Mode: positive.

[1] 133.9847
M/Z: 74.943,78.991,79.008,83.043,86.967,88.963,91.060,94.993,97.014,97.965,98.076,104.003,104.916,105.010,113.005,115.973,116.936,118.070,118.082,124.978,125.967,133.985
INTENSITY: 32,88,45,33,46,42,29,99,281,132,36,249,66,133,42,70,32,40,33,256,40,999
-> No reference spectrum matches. No confident formula. Precursor loses 2 H2O to 97.965, CH3NO to 88.963. It comes off at 78 s.

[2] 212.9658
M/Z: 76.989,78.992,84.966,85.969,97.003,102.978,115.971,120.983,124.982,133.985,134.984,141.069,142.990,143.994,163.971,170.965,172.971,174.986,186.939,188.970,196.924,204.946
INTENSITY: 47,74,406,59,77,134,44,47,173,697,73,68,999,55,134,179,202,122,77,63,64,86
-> Likely inorganic or metal-containing ion. It comes off at 78 s.

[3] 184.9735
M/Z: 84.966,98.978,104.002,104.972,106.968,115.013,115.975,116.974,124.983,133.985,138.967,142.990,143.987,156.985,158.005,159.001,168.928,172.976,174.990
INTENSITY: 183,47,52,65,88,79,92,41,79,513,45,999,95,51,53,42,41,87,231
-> Likely inorganic or metal-containing ion. It comes off at 83 s.

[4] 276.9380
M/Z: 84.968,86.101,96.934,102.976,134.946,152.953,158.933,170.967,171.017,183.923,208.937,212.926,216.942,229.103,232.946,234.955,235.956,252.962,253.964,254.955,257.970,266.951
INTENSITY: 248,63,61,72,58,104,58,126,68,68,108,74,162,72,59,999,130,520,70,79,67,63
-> Likely inorganic or metal-containing ion. This scan alone may not settle the call. It comes off at 87 s.

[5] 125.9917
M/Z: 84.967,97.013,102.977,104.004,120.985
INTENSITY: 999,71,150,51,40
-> Likely inorganic or metal-containing ion. It comes off at 93 s.

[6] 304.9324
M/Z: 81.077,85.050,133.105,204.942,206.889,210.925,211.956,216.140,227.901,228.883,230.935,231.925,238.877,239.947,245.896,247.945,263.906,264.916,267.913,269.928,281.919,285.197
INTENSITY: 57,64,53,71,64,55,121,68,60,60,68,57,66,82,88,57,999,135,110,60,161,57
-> Likely inorganic or metal-containing ion. This scan alone may not settle the call. It comes off at 93 s.

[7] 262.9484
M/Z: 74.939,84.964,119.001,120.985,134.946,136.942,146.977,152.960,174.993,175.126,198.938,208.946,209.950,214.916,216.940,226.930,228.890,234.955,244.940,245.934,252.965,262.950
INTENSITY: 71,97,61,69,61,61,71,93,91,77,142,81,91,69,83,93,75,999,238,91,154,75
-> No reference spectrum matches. No confident formula. Precursor loses H2O to 244.940, CO to 234.955. It comes off at 94 s.

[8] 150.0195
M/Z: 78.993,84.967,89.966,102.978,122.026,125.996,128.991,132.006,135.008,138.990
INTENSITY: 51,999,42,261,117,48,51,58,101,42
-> Likely inorganic or metal-containing ion. It comes off at 94 s.

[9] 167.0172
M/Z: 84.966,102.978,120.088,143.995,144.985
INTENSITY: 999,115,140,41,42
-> Likely inorganic or metal-containing ion. It comes off at 95 s.

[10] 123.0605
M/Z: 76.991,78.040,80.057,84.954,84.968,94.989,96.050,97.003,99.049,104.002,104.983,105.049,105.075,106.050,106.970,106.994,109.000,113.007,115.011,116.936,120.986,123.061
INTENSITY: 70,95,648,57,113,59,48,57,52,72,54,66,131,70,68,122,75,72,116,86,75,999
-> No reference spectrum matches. No confident formula. Precursor loses H2O to 105.049, CH3NO to 78.040. It comes off at 96 s.

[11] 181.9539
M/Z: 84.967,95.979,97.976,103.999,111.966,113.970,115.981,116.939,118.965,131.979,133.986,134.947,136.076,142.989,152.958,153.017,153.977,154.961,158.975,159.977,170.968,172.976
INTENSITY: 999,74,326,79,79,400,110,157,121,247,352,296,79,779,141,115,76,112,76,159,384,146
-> Likely inorganic or metal-containing ion. This scan alone may not settle the call. It comes off at 97 s.

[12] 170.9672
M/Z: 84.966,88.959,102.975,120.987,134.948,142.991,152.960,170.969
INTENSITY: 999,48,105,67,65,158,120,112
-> Likely inorganic or metal-containing ion. It comes off at 98 s.

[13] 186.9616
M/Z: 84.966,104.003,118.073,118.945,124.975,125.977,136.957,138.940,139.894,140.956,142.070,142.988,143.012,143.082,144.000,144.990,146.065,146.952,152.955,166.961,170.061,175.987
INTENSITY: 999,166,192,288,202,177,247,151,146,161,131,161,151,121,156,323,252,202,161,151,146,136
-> Likely inorganic or metal-containing ion. This scan alone may not settle the call. It comes off at 99 s.

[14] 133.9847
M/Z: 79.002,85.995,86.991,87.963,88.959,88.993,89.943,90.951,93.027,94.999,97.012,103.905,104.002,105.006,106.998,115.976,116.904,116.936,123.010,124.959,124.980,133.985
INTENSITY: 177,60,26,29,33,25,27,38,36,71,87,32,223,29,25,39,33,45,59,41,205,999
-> Likely inorganic or metal-containing ion. This scan alone may not settle the call. It comes off at 99 s.

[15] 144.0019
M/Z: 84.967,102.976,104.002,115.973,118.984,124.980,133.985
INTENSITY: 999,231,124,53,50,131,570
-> Likely inorganic or metal-containing ion. It comes off at 101 s.

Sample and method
Mass spectrometer: impact
Sample metadata: run type: pooled QC; method: organic extract, LC-MS positive
Title: Leishmania major ear infection Apr 2017
